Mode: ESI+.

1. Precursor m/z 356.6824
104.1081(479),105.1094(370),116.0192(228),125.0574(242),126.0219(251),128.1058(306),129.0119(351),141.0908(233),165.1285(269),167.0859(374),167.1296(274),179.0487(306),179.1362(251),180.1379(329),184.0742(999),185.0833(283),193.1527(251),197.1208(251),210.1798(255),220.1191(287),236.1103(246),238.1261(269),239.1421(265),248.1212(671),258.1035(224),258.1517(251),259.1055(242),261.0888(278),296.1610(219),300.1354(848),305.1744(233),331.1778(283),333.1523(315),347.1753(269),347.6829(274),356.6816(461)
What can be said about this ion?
Small ions: 104.1081 C5H14NO+. Often a marker: 104.1081 (choline); isomers are possible. tR 220 s.

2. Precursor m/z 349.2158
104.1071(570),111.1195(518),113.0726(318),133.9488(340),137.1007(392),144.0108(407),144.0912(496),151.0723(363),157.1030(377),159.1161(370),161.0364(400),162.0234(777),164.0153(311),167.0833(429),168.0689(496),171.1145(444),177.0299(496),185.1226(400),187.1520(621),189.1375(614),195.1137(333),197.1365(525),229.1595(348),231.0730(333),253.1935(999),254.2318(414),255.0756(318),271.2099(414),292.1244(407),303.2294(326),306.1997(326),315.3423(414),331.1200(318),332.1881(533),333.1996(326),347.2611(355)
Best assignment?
Losses from the precursor: NH3 to 332.1881. Small ions: 104.1071 C5H14NO+. Often a marker: 104.1071 (choline); isomers are possible. tR 244 s.

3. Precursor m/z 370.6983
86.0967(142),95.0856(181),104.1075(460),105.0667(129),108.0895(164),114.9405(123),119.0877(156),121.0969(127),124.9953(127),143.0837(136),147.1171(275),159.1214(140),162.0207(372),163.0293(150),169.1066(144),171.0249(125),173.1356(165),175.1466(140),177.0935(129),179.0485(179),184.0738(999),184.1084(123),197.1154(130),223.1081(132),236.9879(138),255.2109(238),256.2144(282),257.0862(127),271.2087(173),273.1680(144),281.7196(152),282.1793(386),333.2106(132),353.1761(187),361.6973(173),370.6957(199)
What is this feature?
Small ions: 147.1171 C11H15+, 104.1075 C5H14NO+, 95.0856 C7H11+, 86.0967 C5H12N+. Often a marker: 104.1075 (choline); isomers are possible. tR 252 s.

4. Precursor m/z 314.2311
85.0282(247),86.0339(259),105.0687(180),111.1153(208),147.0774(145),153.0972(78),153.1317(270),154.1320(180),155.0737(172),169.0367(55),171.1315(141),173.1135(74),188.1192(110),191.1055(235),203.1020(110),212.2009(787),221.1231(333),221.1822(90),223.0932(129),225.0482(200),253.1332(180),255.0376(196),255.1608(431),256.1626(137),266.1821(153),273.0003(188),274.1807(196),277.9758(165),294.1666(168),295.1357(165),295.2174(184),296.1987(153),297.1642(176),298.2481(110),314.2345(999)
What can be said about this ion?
Ion formula probably C17H32NO4+. This scan alone may not settle the call. Much of the strong signal is not assigned to this ion. tR 256 s.

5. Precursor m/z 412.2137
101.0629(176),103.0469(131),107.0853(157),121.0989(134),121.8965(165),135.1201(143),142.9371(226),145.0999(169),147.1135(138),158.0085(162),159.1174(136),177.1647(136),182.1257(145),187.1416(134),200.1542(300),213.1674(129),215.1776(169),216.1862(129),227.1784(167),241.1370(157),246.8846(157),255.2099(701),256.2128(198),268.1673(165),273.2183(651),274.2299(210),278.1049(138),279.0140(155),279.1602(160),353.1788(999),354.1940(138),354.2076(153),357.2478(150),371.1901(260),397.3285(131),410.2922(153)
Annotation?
Ion formula probably C21H34NO5S+. This ion alone may not settle the call. (p = 0.58). tR 261 s.

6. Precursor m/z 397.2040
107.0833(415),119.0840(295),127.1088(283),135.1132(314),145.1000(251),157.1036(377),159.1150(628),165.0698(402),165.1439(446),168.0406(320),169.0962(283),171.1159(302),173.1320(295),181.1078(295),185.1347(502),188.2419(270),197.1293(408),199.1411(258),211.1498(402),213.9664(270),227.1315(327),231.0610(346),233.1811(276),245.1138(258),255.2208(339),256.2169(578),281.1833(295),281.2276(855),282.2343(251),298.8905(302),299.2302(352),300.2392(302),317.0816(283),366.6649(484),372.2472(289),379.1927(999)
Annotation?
Likely formula C21H32O5S ([M+H]+, ion C21H33O5S+). Much of the strong signal is not assigned to this ion. tR 278 s.

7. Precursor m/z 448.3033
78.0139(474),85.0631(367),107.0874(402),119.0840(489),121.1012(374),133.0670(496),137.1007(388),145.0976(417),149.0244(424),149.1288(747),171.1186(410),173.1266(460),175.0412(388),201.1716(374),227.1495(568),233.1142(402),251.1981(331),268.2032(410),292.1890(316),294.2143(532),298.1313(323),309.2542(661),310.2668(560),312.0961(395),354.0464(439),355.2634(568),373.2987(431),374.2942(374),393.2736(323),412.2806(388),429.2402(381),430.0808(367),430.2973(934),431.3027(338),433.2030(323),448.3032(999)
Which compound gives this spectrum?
Ion formula probably C26H42NO5+. This scan alone may not settle the call. Much of the strong signal is not assigned to this ion. tR 280 s.

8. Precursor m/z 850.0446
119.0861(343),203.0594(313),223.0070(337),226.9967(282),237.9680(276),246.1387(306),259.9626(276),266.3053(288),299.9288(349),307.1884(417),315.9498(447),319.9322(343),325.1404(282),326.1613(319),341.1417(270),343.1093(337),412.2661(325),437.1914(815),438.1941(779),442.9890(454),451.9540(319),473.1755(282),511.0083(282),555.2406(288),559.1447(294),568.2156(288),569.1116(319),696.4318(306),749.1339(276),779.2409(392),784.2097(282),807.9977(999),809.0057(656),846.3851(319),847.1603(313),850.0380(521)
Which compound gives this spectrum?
Losses from the precursor: C3H6 to 807.9977. Small ions: 119.0861 C9H11+. tR 319 s.

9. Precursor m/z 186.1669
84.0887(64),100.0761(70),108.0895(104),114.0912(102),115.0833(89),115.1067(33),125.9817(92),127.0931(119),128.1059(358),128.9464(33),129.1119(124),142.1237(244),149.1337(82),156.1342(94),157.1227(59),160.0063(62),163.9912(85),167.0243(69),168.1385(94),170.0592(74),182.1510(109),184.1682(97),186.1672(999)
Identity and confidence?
Losses from the precursor: C3H9N to 127.0931. tR 324 s.

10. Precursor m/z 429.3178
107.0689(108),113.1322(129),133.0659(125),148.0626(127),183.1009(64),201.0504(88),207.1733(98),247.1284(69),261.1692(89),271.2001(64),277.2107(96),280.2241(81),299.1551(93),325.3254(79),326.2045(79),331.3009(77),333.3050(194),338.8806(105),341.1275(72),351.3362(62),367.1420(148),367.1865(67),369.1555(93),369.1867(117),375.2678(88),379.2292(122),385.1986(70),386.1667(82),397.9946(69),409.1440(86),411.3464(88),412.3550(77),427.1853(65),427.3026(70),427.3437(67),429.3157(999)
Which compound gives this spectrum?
Small ions: 113.1322 C8H17+, 107.0689 C4H11O3+. tR 354 s.

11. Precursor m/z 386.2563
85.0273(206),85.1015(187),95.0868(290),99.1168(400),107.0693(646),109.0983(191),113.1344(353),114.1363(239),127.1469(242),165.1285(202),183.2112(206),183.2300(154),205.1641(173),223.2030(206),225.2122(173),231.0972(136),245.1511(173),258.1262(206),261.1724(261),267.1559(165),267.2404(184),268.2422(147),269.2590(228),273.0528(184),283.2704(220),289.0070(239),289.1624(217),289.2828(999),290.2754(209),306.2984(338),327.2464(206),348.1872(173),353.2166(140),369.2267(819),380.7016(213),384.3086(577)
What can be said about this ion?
Candidate ion formulas, none certain: C20H37ClN3O2+ (59% of fragment height). Losses from the precursor: SO3 to 306.2984. Small ions: 165.1285 C11H17O+, 127.1469 C9H19+, 107.0693 C4H11O3+, 99.1168 C7H15+, 95.0868 C7H11+, 85.1015 C6H13+. tR 358 s.

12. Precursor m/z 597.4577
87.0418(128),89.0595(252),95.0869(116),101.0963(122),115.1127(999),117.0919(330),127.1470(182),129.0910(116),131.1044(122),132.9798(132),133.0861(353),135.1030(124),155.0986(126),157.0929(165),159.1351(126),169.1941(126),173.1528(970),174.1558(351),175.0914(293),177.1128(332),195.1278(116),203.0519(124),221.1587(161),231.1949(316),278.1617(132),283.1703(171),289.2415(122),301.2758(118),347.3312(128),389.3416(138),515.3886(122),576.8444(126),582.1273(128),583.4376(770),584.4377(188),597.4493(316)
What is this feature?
Ion formula probably C31H65O10+. (p = 0.56). tR 405 s.
Possible structures for C31H64O10 [M+H]+ (probability): CCCCCCCCCCCCCOCCOCCOCCOCCOCCOCCOCCOCCOCCO, p=13%; CCCCOC(C)COC(C)COC(C)COC(C)COC(C)COC(C)COC(C)COC(C)COC(C)CO, p=8%; CCCCOCC(C)OCC(C)OCC(C)OCC(C)OCC(C)OCC(C)OCC(C)OCC(C)OCC(C)O, p=3%; not listed, p=76%

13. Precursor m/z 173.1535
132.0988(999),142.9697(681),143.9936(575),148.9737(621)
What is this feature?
Ion formula probably C10H21O2+. tR 486 s.

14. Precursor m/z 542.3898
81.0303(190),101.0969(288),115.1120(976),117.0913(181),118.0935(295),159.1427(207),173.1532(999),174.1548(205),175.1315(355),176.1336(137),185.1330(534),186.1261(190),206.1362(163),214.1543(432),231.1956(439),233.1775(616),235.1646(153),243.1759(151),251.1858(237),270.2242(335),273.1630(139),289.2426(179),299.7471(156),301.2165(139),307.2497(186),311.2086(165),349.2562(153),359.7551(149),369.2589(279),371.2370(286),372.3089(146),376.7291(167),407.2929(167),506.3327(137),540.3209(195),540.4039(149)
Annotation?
Small ions: 101.0969 C6H13O+. tR 528 s.

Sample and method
Organism: Homo sapiens
Mass spectrometer: maXis
Sample metadata: time: week 4; treatment: common beauty products applied; material: skin swab, Armpit; clinical group: healthy; method: C18 positive ESI, maXis Q-TOF
Study: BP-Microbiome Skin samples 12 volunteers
